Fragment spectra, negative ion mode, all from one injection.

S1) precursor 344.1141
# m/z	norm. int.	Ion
282.1082	1000
192.0656	971	C10H10NO3-
162.0554	589	C9H8NO2-
119.0485	344	C8H7O-
72.0101	303	C2H2NO2-
180.0649	303	C9H10NO3-
344.1092	303
41.9964	182
72.0161	182
74.0248	182	C2H4NO2-
86.0231	182	C3H4NO2-
107.0499	182	C7H7O-
135.0432	182
266.1893	182
58.0338	121
92.9239	121
94.9216	121
125.0682	121
134.0636	121
145.0267	121
163.0335	121
164.0704	121	C9H10NO2-
Which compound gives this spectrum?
Ion C18H18NO6-, likely [M-H]- of C18H19NO6; structure open. Confidence 0.90. Retention 3.6 min.
Ranked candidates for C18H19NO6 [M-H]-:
O=C(O)C(Cc1ccc(O)cc1)NC(Cc1ccc(O)cc1)C(=O)O: 9%
O=C(NC(Cc1ccc(O)cc1)C(=O)O)C(O)Cc1ccc(O)cc1 (in silico): 5%
other: 86%

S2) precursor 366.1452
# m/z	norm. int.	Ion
206.0479	1000
207.0455	1000
249.0556	1000	C16H9O3-
307.0613	1000
328.2172	1000
80.9662	500
107.0513	500	C7H7O-
130.0848	500
131.0450	500	C4H7N2O3-
135.0416	500	C3H7N2O4-
181.0410	500
248.0610	500
What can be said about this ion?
Tentative composition C20H20N3O4-. A better scan would help confirm this. Confidence 0.69. Retention 3.6 min.
Ranked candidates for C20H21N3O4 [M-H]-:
YW dipeptide, NC(Cc1ccc(O)cc1)C(=O)NC(Cc1c[nH]c2ccccc12)C(=O)O: 27%
Tryptophyltyrosine, NC(Cc1c[nH]c2ccccc12)C(=O)NC(Cc1ccc(O)cc1)C(=O)O: 10%
other: 63%

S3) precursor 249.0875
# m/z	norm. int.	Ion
144.0453	1000	C9H6NO-
128.0496	257	C9H6N-
118.0633	91
74.0237	68	C2H4NO2- glycinate
131.0322	68
135.0450	68	C8H7O2-
146.0609	68	C9H8NO-
58.0306	45	C2H4NO-
92.0524	45
116.0505	45	C8H6N-
119.0501	45	C8H7O-
163.0444	45
172.0448	45
41.9964	23
72.9936	23
77.0411	23
119.0440	23
120.0534	23
154.0537	23
159.0572	23
181.0430	23
190.0459	23
Which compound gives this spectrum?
[M-H]- of C12H14N2O4, probably 2-acetamido-4-(2-aminophenyl)-4-oxobutanoic acid, CC(=O)NC(CC(=O)c1ccccc1N)C(=O)O. Likely class: Organooxygen compounds. A better scan would help confirm this. Confidence 0.73. Retention 3.6 min.
Ranked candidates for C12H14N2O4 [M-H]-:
2-acetamido-4-(2-aminophenyl)-4-oxobutanoic acid, CC(=O)NC(CC(=O)c1ccccc1N)C(=O)O: 73%
other: 27%

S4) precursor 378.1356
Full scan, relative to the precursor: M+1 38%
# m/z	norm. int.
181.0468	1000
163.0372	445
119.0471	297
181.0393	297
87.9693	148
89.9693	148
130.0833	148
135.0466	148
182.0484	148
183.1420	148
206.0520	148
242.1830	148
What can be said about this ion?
Tentative composition C22H20NO5-. A better scan would help confirm this. Much of the strong signal is not assigned to this ion. Retention 3.6 min.

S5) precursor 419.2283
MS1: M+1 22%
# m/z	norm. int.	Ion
88.0405	1000	C3H6NO2-
242.1152	303	C10H16N3O4-
284.1654	264	C18H22NO2-
87.0571	239	C3H7N2O-
252.1678	226
235.1434	213
296.1515	146	C15H22NO5-
201.1221	136	C9H17N2O3-
287.1720	109	C12H23N4O4-
74.0261	81	C2H4NO2-
111.0557	81	C5H7N2O-
125.0699	81
183.1097	81	C4H15N4O4-
234.1683	81
287.1911	81
140.0745	54
178.1244	54	C11H16NO-
183.1516	54	C10H19N2O-
195.1471	54	C6H19N4O3-
201.1101	54
217.0899	54
217.1023	54	C17H13-
Annotation?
Ion C21H31N4O5-, likely [M-H]- of C21H32N4O5; structure open. A better scan would help confirm this. Confidence 0.89. Retention 3.6 min.
Ranked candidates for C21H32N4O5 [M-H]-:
CC(C)CC(NC(=O)C(Cc1ccccc1)NC(=O)C(C)N)C(=O)NC(C)C(=O)O (in silico): 10%
CCC(C)C(NC(=O)C(Cc1ccccc1)NC(=O)C(C)N)C(=O)NC(C)C(=O)O (in silico): 4%
other: 86%

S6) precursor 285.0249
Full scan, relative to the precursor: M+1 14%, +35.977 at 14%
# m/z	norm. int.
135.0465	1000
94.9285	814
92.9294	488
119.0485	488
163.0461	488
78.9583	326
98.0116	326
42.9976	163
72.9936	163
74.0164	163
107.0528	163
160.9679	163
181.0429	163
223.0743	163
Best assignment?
Likely inorganic or metal-containing ion. A better scan would help confirm this. Confidence 0.78. Retention 3.6 min.

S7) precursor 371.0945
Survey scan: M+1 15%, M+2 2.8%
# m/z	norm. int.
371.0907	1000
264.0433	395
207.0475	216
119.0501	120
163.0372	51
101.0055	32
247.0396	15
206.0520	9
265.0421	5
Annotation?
Tentative formulas, best first: C15H19N2O7S- (score 0.09, explains 100%). Retention 3.6 min.

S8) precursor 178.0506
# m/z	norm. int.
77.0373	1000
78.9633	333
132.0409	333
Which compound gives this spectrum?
Tentative composition C9H8NO3-. Much of the strong signal is not assigned to this ion. Retention 3.6 min.

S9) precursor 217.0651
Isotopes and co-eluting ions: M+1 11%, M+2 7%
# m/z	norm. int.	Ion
119.0500	1000	C8H7O- loss of H6N2O2S
135.0432	916
163.0425	451	C6H11O3S- loss of C2H2N2
134.0393	406
74.0236	378	C2H4NO2-
181.0467	187
107.0528	145	C4H11OS-
72.9972	126
117.0364	68	C5H9OS-
41.9991	46	CNO-
171.0729	46
171.0858	46
59.0152	23
73.9946	23
93.0310	23
105.0328	23
106.0447	23
109.0318	23
120.9773	23
125.0714	23
127.0846	23
131.0353	23
Identity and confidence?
Ion C8H13N2O3S-, likely [M-H]- of C8H14N2O3S; structure open. Likely class: Carboxylic acids and derivatives. A better scan would help confirm this. Confidence 0.92. Retention 3.6 min.
Ranked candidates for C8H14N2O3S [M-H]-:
CC1(C)SCNC1C(=O)NCC(=O)O (in silico): 13%
other: 87%

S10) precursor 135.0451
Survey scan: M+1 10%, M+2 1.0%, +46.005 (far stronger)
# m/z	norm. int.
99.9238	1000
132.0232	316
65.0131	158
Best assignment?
Tentative composition C8H7O2-. Much of the strong signal is not assigned to this ion. Retention 3.6 min.

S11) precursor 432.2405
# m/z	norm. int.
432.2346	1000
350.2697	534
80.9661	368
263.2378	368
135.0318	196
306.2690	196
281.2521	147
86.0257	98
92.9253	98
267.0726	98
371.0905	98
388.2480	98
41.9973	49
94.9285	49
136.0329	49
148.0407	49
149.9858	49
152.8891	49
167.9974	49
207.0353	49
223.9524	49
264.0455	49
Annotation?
Neutral losses: CO2 to 388.2480. By mass alone: 86.0257 C3H4NO2-. Retention 3.6 min.

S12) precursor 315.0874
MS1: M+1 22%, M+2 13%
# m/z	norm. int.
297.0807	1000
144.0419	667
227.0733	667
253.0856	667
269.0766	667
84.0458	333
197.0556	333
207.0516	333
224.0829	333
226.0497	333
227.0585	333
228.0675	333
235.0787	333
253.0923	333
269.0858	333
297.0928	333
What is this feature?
Tentative composition C17H15O6-. Retention 3.6 min.

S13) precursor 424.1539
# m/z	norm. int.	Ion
405.0718	1000
394.1454	726	C18H24N3O5S- loss of CH2O
189.0688	486
141.0674	364	C6H9N2O2-
260.0717	364
119.0500	243	C8H7O-
145.0216	243
145.0301	243	C9H5O2-
163.0425	243	C6H11O3S-
172.0779	243	C11H10NO-
212.0737	243
241.0078	243
298.0113	243	C10H8N3O6S-
337.1230	243	C16H21N2O4S- loss of C3H5NO2
362.1503	243
46.9988	121
74.0236	121	C2H4NO2-
104.0301	121
117.0364	121
145.0386	121
147.0559	121	C8H7N2O-
164.0722	121	C9H10NO2-
What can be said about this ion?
Ion C19H26N3O6S-, likely [M-H]- of C19H27N3O6S; structure open. Likely class: Polypeptides. A better scan would help confirm this. Confidence 0.90. Retention 3.6 min.
Ranked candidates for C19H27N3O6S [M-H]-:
CSCCC(NC(C)=O)C(=O)NC(Cc1ccccc1)C(=O)NC(CO)C(=O)O (in silico): 18%
other: 82%

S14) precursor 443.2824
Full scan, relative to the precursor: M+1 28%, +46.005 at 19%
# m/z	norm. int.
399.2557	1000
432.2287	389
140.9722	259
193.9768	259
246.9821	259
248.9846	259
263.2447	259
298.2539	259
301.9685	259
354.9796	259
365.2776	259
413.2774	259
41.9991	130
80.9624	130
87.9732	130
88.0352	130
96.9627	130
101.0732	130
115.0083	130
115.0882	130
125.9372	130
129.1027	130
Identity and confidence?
By mass alone: 115.0882 C5H11N2O-, 101.0732 C4H9N2O-. Retention 3.6 min.

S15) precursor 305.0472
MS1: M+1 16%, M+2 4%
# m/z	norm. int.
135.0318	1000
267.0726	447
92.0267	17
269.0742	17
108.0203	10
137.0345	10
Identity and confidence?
Tentatively Inosine, O=c1nc[nH]c2c1ncn2C1OC(CO)C(O)C1O (C10H12N4O5, [M+Cl]-). What was isolated is the M+2 isotope of that ion. Confidence 0.69. Retention 3.6 min.

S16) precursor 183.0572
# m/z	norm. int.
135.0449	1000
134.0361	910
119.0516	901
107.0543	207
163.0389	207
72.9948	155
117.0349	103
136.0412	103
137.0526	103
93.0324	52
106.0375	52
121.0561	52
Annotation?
Tentative composition C9H9O4-. What was isolated is the M+2 isotope of that ion. Confidence 0.63. Retention 3.6 min.

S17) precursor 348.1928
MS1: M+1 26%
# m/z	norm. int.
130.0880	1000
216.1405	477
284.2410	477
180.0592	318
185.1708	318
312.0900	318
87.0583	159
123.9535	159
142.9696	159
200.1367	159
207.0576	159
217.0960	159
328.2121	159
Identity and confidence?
Tentative composition C18H26N3O4-. A better scan would help confirm this. Retention 3.6 min.

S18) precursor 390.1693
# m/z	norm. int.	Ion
130.0896	1000
74.0224	667
261.1265	667	C11H21N2O3S-
274.1526	667
360.1476	667
99.0507	333
104.0401	333
170.0233	333
189.0688	333
226.0834	333	C9H12N3O4-
238.1565	333	C12H20N3O2-
243.1131	333	C14H15N2O2-
284.2244	333
286.1655	333	C14H24NO5-
328.1638	333
Identity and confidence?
Tentative composition C16H28N3O6S-. Another ion of the same compound would help confirm this. Confidence 0.72. Retention 3.6 min.

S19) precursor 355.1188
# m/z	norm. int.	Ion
181.0524	1000	C9H9O4-
140.9806	139
163.0389	139	C9H7O3-
207.0536	139
89.9692	93
101.0012	93
119.0562	93
163.0497	93
207.0414	93
70.9469	46
87.0518	46
87.9719	46
120.0117	46
130.0848	46
135.0302	46	C4H7O5-
135.0498	46
142.9713	46
148.9860	46
164.0470	46
179.0369	46
300.9902	46
319.1997	46
What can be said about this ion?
Tentative composition C20H19O6-. Confidence 0.79. Retention 3.6 min.

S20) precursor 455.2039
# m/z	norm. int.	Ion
419.2263	1000	C21H31N4O5- loss of HCl
88.0392	531
242.1174	328
320.0741	327
87.0558	266	C3H7N2O-
287.1792	160
321.0679	160
201.1260	106	C9H17N2O3-
252.1678	106
284.1749	106
420.2310	106
114.0325	53
114.0610	53
135.0270	53
140.0729	53	C7H10NO2-
181.0487	53
286.1871	53
320.0967	53
420.2483	53
Identity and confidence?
Ion C21H32ClN4O5-, likely [M+Cl]- of C21H32N4O5; structure open. Another ion of the same compound would help confirm this. Confidence 0.74. The spectrum may be mixed. Retention 3.6 min.

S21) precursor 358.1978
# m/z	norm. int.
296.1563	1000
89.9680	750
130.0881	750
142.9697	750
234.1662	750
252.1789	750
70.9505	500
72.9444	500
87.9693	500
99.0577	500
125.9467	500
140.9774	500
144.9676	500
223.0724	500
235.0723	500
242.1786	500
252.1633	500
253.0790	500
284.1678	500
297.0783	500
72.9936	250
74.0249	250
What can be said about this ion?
By mass alone: 99.0577 C4H7N2O-, 74.0249 C2H4NO2-, 72.9936 C2HO3-. Commonly read as 74.0249 (glycinate), though other structures fit. Retention 3.6 min.

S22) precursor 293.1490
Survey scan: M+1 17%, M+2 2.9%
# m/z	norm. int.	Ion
144.0453	1000	C9H6NO-
130.0897	294
135.0286	294
141.1042	177	C7H13N2O-
107.0528	118
118.0663	118	C8H8N-
293.1486	118	C15H21N2O4- precursor
92.0254	59
119.0455	59	C3H7N2O3-
128.0432	59
133.0391	59	C7H5N2O-
143.1159	59
187.1148	59
232.1301	59
249.0536	59
Annotation?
Tentative composition C15H21N2O4-. A better scan would help confirm this. Confidence 0.78. Retention 3.6 min.
Ranked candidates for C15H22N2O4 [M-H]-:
H-Leu-Tyr-OH, CC(C)CC(N)C(=O)NC(Cc1ccc(O)cc1)C(=O)O: 19%
H-Tyr-Leu-OH, CC(C)CC(NC(=O)C(N)Cc1ccc(O)cc1)C(=O)O: 8%
Ile-Tyr, CCC(C)C(N)C(=O)NC(Cc1ccc(O)cc1)C(=O)O: 4%
H-Tyr-Ile-OH, CCC(C)C(NC(=O)C(N)Cc1ccc(O)cc1)C(=O)O: 3%
CC(C)NCCC(=O)NC(Cc1ccc(O)cc1)C(=O)O: 3%
other: 63%

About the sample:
Organism or sample type: Homo sapiens
Instrument: ABI Sciex 6600 TripleTOF
Material: Cultured cells
Strain: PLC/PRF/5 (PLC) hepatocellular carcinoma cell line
Genotype: circLARP2 knockout
This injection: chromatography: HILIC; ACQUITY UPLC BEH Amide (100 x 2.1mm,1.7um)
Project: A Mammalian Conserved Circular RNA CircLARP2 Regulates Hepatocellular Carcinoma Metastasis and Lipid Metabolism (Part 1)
